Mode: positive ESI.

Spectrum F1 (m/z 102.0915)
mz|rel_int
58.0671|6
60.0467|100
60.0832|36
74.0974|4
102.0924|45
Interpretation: Best ion formula, uncertain: C5H12NO+. tR 78 s.

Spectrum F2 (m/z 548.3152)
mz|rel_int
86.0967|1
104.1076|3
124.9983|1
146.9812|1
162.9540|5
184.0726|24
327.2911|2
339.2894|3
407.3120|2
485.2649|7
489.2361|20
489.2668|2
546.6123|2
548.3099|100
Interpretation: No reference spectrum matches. No confident formula. Fragments with one fitting formula: 104.1076 C5H14NO+, 86.0967 C5H12N+. tR 110 s.

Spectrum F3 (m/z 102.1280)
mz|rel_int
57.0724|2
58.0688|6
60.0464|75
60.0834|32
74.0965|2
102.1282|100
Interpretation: Best ion formula, uncertain: C6H16N+. tR 122 s.

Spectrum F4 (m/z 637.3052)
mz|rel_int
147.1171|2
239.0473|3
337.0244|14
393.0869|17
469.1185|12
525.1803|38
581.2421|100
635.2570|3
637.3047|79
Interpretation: Best ion formula, uncertain: C33H51O8P2+. Another ion of the same compound would help confirm this. Confidence 0.76. tR 154 s.
Annotated peaks: 637.3047: C33H51O8P2+ precursor; 581.2421: C29H43O8P2+; 525.1803: C25H35O8P2+; 469.1185: C21H27O8P2+; 393.0869: C15H23O8P2+

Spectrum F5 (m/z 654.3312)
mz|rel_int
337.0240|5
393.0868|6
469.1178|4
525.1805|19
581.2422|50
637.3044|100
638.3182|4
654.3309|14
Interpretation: [M+NH4]+ of C33H50O8P2; best candidate, uncertain: CC(C)(C)c1ccc(OP2(=O)OCC3(CO2)COP(=O)(Oc2ccc(C(C)(C)C)cc2C(C)(C)C)OC3)c(C(C)(C)C)c1. Confidence 0.63. tR 164 s.
Annotated peaks: 654.3309: C33H54NO8P2+ precursor; 637.3044: C33H51O8P2+; 581.2422: C29H43O8P2+; 525.1805: C25H35O8P2+; 469.1178: C21H27O8P2+; 393.0868: C15H23O8P2+
Possible structures for C33H50O8P2 [M+NH4]+ (probability): CC(C)(C)c1ccc(OP2(=O)OCC3(CO2)COP(=O)(Oc2ccc(C(C)(C)C)cc2C(C)(C)C)OC3)c(C(C)(C)C)c1 0.63; none of these 0.37

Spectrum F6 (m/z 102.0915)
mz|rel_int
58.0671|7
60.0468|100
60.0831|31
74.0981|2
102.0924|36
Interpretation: Best ion formula, uncertain: C5H12NO+. Much of the strong signal is not assigned to this ion. tR 175 s.

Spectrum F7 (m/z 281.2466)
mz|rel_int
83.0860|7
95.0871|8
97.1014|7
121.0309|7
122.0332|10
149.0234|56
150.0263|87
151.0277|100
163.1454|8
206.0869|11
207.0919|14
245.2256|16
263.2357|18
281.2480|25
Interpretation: Best ion formula, uncertain: C18H33O2+. This scan alone may not settle the call. Much of the strong signal is not assigned to this ion. tR 183 s.

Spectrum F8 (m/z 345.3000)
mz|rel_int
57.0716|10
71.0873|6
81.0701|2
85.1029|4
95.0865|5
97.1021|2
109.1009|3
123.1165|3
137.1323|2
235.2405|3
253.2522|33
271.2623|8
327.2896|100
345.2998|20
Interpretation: A weak lead: MG 17:0, C20H40O4, [M+H]+. Confidence 0.62. tR 188 s.
Annotated peaks: 345.2998: C20H41O4+ precursor; 327.2896: C20H39O3+; 271.2623: C17H35O2+; 253.2522: C17H33O+

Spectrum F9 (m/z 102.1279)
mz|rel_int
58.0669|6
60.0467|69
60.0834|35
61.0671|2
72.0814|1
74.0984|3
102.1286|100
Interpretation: Best ion formula, uncertain: C6H16N+. tR 203 s.

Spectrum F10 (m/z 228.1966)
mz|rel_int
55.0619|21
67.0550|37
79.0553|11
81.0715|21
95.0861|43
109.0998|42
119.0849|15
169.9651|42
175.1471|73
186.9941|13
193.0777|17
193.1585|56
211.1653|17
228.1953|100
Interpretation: Composition C13H26NO2+; not identified further. Class: Fatty Acyls. This scan alone may not settle the call. Confidence 0.97. tR 204 s.
Annotated peaks: 228.1953: C13H26NO2+ precursor; 193.1585: C13H21O+; 175.1471: C13H19+; 119.0849: C9H11+; 95.0861: C7H11+; 67.0550: C5H7+

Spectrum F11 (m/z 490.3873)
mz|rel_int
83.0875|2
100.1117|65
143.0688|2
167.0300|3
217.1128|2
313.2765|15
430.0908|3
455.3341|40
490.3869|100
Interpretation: Ion C30H52NO4+, likely [M+H]+ of C30H51NO4; structure open. Class: Steroids and steroid derivatives. This scan alone may not settle the call. Confidence 0.71. tR 207 s.
Annotated peaks: 490.3869: C30H52NO4+ precursor; 313.2765: C22H35N+•; 100.1117: C6H14N+

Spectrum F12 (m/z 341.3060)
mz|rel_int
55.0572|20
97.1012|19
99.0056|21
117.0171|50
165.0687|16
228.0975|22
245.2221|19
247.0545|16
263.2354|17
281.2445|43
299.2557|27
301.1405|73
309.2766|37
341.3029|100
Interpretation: Composition C21H41O3+; not identified further. This scan alone may not settle the call. tR 209 s.

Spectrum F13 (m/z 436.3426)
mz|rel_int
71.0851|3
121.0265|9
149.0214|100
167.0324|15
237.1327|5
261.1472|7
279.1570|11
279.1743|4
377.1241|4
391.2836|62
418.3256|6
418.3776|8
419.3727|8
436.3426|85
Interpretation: Best ion formula, uncertain: C26H46NO4+. This scan alone may not settle the call. tR 210 s.

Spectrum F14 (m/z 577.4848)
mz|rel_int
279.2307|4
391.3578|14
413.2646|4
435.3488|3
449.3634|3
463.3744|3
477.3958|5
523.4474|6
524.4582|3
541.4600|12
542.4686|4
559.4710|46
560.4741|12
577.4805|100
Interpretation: Best ion formula, uncertain: C36H65O5+. Confidence 0.56. tR 216 s.
Annotated peaks: 577.4805: C36H65O5+ precursor; 559.4710: C36H63O4+; 541.4600: C36H61O3+; 523.4474: C36H59O2+; 477.3958: C30H53O4+; 449.3634: C28H49O4+; 435.3488: C27H47O4+; 391.3578: C26H47O2+; 279.2307: C18H31O2+

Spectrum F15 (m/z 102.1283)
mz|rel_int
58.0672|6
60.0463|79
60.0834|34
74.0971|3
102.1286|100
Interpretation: Best ion formula, uncertain: C6H16N+. tR 216 s.

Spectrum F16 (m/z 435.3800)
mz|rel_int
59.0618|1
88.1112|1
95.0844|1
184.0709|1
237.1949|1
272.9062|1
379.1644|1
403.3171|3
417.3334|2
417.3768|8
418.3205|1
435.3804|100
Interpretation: Best ion formula, uncertain: C28H51O3+. This scan alone may not settle the call. tR 226 s.

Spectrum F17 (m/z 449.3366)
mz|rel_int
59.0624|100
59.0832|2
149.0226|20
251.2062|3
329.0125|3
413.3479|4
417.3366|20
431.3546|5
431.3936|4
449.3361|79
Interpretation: Best ion formula, uncertain: C26H45N2O4+. This scan alone may not settle the call. tR 233 s.

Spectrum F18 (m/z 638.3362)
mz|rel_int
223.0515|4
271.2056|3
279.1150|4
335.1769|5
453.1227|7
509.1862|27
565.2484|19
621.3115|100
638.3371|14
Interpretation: Best ion formula, uncertain: C33H54NO7P2+. Confidence 0.59. tR 290 s.
Annotated peaks: 638.3371: C33H54NO7P2+ precursor; 621.3115: C33H51O7P2+; 565.2484: C29H43O7P2+; 509.1862: C25H35O7P2+; 453.1227: C21H27O7P2+
Possible structures for C33H50O7P2 [M+NH4]+ (probability): CC(C)(C)c1ccc(OP2OCC3(CO2)COP(=O)(Oc2ccc(C(C)(C)C)cc2C(C)(C)C)OC3)c(C(C)(C)C)c1 0.39; none of these 0.61

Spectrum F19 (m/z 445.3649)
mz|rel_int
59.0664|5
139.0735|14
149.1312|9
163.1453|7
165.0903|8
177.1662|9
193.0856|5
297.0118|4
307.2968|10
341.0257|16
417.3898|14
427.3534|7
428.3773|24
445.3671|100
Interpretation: Best ion formula, uncertain: C29H49O3+. This scan alone may not settle the call. tR 317 s.

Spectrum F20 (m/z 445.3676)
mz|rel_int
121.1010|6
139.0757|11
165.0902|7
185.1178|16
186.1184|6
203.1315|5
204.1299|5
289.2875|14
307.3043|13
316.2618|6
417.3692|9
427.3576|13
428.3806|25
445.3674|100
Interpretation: Best ion formula, uncertain: C29H49O3+. This scan alone may not settle the call. tR 341 s.

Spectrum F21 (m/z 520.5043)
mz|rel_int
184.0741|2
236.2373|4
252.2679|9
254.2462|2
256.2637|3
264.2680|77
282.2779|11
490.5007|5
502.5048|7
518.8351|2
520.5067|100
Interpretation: A weak lead: Cer 34:1;O2, C34H67NO3, [M+H-H2O]+. Confidence 0.51. tR 343 s.
Annotated peaks: 520.5067: C34H66NO2+ precursor; 282.2779: C18H36NO+; 264.2680: C18H34N+; 252.2679: C17H34N+; 236.2373: C16H30N+

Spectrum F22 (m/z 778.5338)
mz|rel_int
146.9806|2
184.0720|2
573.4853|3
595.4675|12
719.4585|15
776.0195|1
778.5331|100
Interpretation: Best ion formula, uncertain: C42H78NNaO8P+. Class: Glycerophospholipids. Confidence 0.51. tR 352 s.
Annotated peaks: 778.5331: C42H78NNaO8P+ precursor; 719.4585: C39H69NaO8P+; 146.9806: C2H5NaO4P+

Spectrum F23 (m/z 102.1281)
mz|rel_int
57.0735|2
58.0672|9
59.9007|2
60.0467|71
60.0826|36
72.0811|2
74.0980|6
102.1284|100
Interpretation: Best ion formula, uncertain: C6H16N+. tR 463 s.

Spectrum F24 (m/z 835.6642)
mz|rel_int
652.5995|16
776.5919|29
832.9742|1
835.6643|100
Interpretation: Likely the lipid SM 42:2;O2 (C47H93N2O6P, [M+Na]+). Confidence 0.82. tR 479 s.
Annotated peaks: 835.6643: C47H93N2NaO6P+ precursor; 776.5919: C44H84NNaO6P+

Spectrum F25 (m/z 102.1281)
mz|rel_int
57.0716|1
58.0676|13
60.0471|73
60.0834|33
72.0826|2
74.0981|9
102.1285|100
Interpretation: Best ion formula, uncertain: C6H16N+. Much of the strong signal is not assigned to this ion. tR 481 s.

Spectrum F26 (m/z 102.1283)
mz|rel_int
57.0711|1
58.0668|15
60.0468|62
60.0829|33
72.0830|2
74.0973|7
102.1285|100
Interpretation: Best ion formula, uncertain: C6H16N+. tR 496 s.

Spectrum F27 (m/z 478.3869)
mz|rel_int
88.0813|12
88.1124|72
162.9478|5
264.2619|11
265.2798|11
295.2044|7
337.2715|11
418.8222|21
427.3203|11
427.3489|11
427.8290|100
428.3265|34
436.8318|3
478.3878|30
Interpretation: Best ion formula, uncertain: C29H52NO4+. This scan alone may not settle the call. tR 499 s.

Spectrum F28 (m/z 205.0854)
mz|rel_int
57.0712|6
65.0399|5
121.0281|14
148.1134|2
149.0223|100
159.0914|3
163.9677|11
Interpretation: [M+H-H2O]+ of C12H14O4; probably Monobutyl phthalate, CCCCOC(=O)c1ccccc1C(=O)O or a near isomer. Confidence 0.82. tR 515 s.
Annotated peaks: 149.0223: C8H5O3+; 121.0281: C7H5O2+
Possible structures for C12H14O4 [M+H-H2O]+ (probability): Monobutyl phthalate, CCCCOC(=O)c1ccccc1C(=O)O 0.40; none of these 0.60

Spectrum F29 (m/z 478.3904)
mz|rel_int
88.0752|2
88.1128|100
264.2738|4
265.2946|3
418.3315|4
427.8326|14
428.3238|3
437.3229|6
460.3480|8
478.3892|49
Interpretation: Best ion formula, uncertain: C29H52NO4+. Class: Steroids and steroid derivatives. This scan alone may not settle the call. Confidence 0.79. tR 522 s.
Annotated peaks: 478.3892: C29H52NO4+ precursor; 418.3315: C26H44NO3+; 88.1128: C5H14N+

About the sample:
Sample origin: Homo sapiens
Preparation in this study: Serum lipid extraction.
This injection: clinical group: benign multiple sclerosis; material: serum; method: LC-QTOF positive mode
Project: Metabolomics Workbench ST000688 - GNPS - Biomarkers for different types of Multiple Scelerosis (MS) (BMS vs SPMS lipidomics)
